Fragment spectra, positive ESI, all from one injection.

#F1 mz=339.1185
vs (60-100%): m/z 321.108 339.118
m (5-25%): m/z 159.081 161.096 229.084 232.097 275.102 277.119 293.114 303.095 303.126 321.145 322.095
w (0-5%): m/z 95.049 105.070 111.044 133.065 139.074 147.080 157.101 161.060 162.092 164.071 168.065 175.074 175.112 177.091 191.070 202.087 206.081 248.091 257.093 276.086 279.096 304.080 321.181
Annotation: Low-mass fragments fit 105.070 C8H9+, 95.049 C6H7O+. No formula scored well. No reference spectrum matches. RT = 84 s

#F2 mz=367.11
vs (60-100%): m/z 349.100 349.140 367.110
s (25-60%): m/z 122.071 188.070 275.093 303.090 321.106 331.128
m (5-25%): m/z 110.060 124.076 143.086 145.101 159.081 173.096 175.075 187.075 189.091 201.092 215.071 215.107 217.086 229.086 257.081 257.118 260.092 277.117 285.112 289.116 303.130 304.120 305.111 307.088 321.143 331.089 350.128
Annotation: Low-mass fragments fit 143.086 C11H11+, 124.076 C7H10NO+, 122.071 C6H8N3+, 110.060 C6H8NO+. No formula scored well. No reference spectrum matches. RT = 125 s

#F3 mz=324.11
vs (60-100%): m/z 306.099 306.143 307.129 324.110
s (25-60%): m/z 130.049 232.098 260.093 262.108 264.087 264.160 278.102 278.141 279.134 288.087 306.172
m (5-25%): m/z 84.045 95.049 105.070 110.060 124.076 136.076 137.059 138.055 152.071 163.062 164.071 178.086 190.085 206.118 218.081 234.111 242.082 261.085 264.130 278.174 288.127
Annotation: Low-mass fragments fit 152.071 C8H10NO2+, 138.055 C7H8NO2+, 136.076 C8H10NO+, 130.049 C5H8NO3+, 124.076 C7H10NO+, 110.060 C6H8NO+, 105.070 C8H9+, 95.049 C6H7O+, 84.045 C4H6NO+. No formula scored well. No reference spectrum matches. RT = 133 s

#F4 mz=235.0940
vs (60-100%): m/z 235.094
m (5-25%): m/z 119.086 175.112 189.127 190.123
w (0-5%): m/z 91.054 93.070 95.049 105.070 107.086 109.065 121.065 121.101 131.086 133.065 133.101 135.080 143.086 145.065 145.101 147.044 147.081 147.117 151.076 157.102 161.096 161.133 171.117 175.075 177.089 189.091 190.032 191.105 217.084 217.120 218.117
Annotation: Low-mass fragments fit 135.080 C9H11O+, 121.101 C9H13+, 121.065 C8H9O+, 119.086 C9H11+, 109.065 C7H9O+, 107.086 C8H11+, 105.070 C8H9+, 95.049 C6H7O+, 93.070 C7H9+, 91.054 C7H7+. No formula scored well. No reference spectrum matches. RT = 289 s

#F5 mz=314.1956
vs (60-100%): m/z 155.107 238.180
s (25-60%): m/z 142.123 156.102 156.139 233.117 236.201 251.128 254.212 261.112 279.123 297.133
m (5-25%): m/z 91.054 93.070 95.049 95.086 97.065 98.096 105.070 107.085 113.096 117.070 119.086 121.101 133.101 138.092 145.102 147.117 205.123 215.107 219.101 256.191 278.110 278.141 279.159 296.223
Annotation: Low-mass fragments fit 156.139 C9H18NO+, 156.102 C8H14NO2+, 155.107 C9H15O2+, 147.117 C11H15+, 142.123 C8H16NO+, 138.092 C8H12NO+, 121.101 C9H13+, 119.086 C9H11+, 117.070 C9H9+, 113.096 C7H13O+, 107.085 C8H11+, 105.070 C8H9+, 98.096 C6H12N+, 97.065 C6H9O+, 95.086 C7H11+, 95.049 C6H7O+, 93.070 C7H9+, 91.054 C7H7+. No formula scored well. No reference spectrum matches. RT = 301 s

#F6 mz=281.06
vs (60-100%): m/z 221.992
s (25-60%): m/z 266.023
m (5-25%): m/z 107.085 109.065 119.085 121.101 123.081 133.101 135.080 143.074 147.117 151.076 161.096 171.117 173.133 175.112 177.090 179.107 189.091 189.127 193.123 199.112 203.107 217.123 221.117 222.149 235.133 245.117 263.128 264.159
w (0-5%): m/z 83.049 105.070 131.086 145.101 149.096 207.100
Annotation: Low-mass fragments fit 151.076 C9H11O2+, 135.080 C9H11O+, 123.081 C8H11O+, 119.085 C9H11+, 109.065 C7H9O+, 107.085 C8H11+. No formula scored well. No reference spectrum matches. RT = 326 s

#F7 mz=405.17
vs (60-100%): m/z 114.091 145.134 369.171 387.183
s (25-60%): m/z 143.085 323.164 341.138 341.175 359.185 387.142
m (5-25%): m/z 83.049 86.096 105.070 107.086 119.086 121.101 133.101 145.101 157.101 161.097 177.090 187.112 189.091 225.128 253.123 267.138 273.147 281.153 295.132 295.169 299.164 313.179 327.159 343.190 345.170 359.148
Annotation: Low-mass fragments fit 157.101 C12H13+, 145.134 C7H17N2O+, 143.085 C11H11+, 121.101 C9H13+, 119.086 C9H11+, 114.091 C6H12NO+, 107.086 C8H11+, 105.070 C8H9+, 86.096 C5H12N+, 83.049 C5H7O+. No formula scored well. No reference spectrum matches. RT = 371 s

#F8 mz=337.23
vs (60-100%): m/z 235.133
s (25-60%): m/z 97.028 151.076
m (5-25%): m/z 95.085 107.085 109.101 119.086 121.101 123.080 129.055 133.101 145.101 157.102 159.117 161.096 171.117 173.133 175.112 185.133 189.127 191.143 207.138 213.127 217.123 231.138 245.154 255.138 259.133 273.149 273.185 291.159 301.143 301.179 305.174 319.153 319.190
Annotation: Low-mass fragments fit 173.133 C13H17+, 159.117 C12H15+, 129.055 C6H9O3+, 123.080 C8H11O+, 121.101 C9H13+, 119.086 C9H11+, 109.101 C8H13+, 107.085 C8H11+, 97.028 C5H5O2+, 95.085 C7H11+. No formula scored well. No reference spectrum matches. RT = 445 s

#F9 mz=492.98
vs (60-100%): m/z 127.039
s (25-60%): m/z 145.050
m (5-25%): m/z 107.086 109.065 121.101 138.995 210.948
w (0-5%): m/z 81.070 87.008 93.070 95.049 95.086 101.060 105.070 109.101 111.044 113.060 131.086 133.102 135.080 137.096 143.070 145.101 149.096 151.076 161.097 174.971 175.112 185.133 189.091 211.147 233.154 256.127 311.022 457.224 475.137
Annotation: Low-mass fragments fit 145.050 C6H9O4+, 127.039 C6H7O3+, 121.101 C9H13+, 109.065 C7H9O+, 107.086 C8H11+. No formula scored well. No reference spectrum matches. RT = 447 s

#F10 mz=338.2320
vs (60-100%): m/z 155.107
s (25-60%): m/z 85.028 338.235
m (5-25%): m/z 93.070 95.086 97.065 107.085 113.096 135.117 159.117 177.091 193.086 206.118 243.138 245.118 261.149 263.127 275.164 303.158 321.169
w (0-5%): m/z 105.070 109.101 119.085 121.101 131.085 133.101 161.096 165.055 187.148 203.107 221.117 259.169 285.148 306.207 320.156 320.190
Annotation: Low-mass fragments fit 159.117 C12H15+, 155.107 C9H15O2+, 135.117 C10H15+, 113.096 C7H13O+, 107.085 C8H11+, 97.065 C6H9O+, 95.086 C7H11+, 93.070 C7H9+, 85.028 C4H5O2+. No formula scored well. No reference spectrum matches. RT = 452 s

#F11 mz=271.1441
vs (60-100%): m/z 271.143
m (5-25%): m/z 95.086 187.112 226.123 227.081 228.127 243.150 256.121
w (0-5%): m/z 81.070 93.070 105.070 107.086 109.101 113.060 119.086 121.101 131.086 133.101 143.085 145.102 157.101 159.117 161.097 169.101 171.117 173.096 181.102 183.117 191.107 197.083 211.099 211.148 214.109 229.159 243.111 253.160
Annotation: Low-mass fragments fit 171.117 C13H15+, 169.101 C13H13+, 159.117 C12H15+, 157.101 C12H13+, 143.085 C11H11+, 131.086 C10H11+, 121.101 C9H13+, 119.086 C9H11+, 113.060 C6H9O2+, 109.101 C8H13+, 107.086 C8H11+, 105.070 C8H9+, 95.086 C7H11+, 93.070 C7H9+, 81.070 C6H9+. No formula scored well. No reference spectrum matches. RT = 484 s

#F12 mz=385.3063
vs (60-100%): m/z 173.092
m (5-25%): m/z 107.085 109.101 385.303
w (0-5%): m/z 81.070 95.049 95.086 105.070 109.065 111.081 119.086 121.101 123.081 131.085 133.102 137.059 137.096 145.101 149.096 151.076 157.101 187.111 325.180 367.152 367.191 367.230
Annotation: Low-mass fragments fit 173.092 C7H13N2O3+, 109.101 C8H13+, 107.085 C8H11+. No formula scored well. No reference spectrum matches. RT = 489 s

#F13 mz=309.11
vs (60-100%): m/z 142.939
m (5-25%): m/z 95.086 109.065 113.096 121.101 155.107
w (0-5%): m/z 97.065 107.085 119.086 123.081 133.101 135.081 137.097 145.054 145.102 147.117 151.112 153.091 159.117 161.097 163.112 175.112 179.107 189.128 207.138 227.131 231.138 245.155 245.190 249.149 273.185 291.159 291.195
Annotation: Low-mass fragments fit 155.107 C9H15O2+, 121.101 C9H13+, 113.096 C7H13O+, 109.065 C7H9O+, 95.086 C7H11+. No formula scored well. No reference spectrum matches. RT = 517 s

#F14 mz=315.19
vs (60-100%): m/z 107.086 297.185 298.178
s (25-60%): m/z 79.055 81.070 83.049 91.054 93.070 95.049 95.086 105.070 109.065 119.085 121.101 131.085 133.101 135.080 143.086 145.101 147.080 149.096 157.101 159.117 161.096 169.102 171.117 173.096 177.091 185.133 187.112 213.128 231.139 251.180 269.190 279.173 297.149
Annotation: Low-mass fragments fit 171.117 C13H15+, 169.102 C13H13+, 159.117 C12H15+, 157.101 C12H13+, 149.096 C10H13O+, 143.086 C11H11+, 135.080 C9H11O+, 131.085 C10H11+, 121.101 C9H13+, 119.085 C9H11+, 109.065 C7H9O+, 107.086 C8H11+, 105.070 C8H9+, 95.086 C7H11+, 95.049 C6H7O+, 93.070 C7H9+, 91.054 C7H7+, 83.049 C5H7O+, 81.070 C6H9+, 79.055 C6H7+. No formula scored well. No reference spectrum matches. RT = 518 s

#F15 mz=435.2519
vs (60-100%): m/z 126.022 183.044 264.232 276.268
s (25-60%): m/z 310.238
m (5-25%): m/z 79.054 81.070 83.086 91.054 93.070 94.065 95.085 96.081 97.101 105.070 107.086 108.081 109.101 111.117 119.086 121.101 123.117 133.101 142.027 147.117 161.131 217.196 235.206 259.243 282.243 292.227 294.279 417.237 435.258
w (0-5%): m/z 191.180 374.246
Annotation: Low-mass fragments fit 147.117 C11H15+, 123.117 C9H15+, 121.101 C9H13+, 119.086 C9H11+, 111.117 C8H15+, 109.101 C8H13+, 108.081 C7H10N+, 107.086 C8H11+, 105.070 C8H9+, 97.101 C7H13+, 96.081 C6H10N+, 95.085 C7H11+, 94.065 C6H8N+, 93.070 C7H9+, 91.054 C7H7+, 83.086 C6H11+, 81.070 C6H9+, 79.054 C6H7+. No formula scored well. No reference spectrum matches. RT = 538 s

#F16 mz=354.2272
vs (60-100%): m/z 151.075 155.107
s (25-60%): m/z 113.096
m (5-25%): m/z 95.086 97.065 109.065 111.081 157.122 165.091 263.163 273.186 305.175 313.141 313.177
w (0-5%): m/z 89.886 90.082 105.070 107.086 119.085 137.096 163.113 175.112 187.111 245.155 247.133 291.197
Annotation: Low-mass fragments fit 165.091 C10H13O2+, 155.107 C9H15O2+, 113.096 C7H13O+, 111.081 C7H11O+, 109.065 C7H9O+, 97.065 C6H9O+, 95.086 C7H11+. No formula scored well. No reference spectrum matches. RT = 541 s

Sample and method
Source given for the study: environmental samples
Instrument: Q Exactive
Material: seawater dissolved organic matter
Extract: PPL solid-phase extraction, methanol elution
Latitude and longitude as deposited: 34.85 N, 121.44 W
Method: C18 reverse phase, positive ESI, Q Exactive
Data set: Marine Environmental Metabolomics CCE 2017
